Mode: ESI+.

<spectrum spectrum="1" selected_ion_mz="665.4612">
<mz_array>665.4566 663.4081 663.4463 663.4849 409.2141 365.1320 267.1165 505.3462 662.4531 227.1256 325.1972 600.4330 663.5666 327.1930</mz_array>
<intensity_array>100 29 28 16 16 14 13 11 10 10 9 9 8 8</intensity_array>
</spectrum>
No annotation. Retention 9.7 min.

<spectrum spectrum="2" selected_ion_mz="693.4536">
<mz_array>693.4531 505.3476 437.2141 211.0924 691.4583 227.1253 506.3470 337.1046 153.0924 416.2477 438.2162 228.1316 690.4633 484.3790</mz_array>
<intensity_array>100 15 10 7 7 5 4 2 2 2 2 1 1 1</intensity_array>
<assignment>"C37H66NaO10+ precursor" "C28H50NaO6+" "C21H34NaO8+" "C9H16NaO4+" "" "C10H20NaO4+" "" "" "" "" "" "" "" ""</assignment>
</spectrum>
Best ion formula, uncertain: C37H66NaO10+. Retention 9.6 min.

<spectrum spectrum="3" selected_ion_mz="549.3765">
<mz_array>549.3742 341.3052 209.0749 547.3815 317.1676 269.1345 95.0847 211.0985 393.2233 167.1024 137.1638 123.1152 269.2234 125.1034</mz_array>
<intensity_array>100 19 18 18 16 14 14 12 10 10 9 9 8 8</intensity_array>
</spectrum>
Best ion formula, uncertain: C32H53O7+. Retention 9.6 min.

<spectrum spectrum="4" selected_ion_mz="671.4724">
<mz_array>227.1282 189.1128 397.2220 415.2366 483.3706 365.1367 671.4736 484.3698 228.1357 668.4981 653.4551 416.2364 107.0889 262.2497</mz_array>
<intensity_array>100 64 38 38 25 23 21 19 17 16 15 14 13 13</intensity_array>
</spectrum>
The ion is C37H67O10+. A better scan would help confirm this. Retention 9.6 min.

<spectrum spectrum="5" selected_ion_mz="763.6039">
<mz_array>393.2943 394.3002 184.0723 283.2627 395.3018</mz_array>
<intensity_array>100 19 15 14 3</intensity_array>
<assignment>"C22H42NaO4+" "" "C9H12O4+•" "C18H35O2+" ""</assignment>
</spectrum>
Best ion formula, uncertain: C44H84NaO8+. A better scan would help confirm this. Estimated probability 0.76. Retention 9.7 min.

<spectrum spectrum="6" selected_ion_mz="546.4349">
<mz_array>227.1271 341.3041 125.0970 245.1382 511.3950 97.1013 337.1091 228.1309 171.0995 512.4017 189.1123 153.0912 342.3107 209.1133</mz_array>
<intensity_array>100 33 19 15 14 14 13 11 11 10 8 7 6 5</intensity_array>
<assignment>"C12H19O4+" "C21H41O3+" "" "C12H21O5+" "" "C7H13+" "" "" "" "" "C9H17O4+" "C9H13O2+" "" ""</assignment>
</spectrum>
Best ion formula, uncertain: C30H60NO7+. A better scan would help confirm this. Estimated probability 0.82. Retention 9.7 min.

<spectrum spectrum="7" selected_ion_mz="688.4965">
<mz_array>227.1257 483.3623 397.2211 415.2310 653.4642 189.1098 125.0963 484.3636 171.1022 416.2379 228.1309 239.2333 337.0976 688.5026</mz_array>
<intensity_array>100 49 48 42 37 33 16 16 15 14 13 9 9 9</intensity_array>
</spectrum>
The ion is C37H70NO10+. Retention 9.6 min.

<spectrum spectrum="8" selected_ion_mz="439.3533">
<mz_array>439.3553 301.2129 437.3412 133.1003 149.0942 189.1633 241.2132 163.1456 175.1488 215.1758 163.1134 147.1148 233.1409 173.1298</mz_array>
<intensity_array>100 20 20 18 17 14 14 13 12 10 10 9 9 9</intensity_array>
<assignment>"C28H48NaO2+ precursor" "C18H30NaO2+" "" "C10H13+" "C8H14NaO+" "C14H21+" "" "" "" "" "" "" "" ""</assignment>
</spectrum>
Best ion formula, uncertain: C28H48NaO2+. Estimated probability 0.69. Retention 9.6 min.

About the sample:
Organism: Homo sapiens
Acquired on: maXis
Study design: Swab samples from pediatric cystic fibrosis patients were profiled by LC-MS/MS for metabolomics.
Method: maXis LC-MS/MS
Clinical group: pediatric cystic fibrosis
Dataset: Pediatric CF samples
Accession: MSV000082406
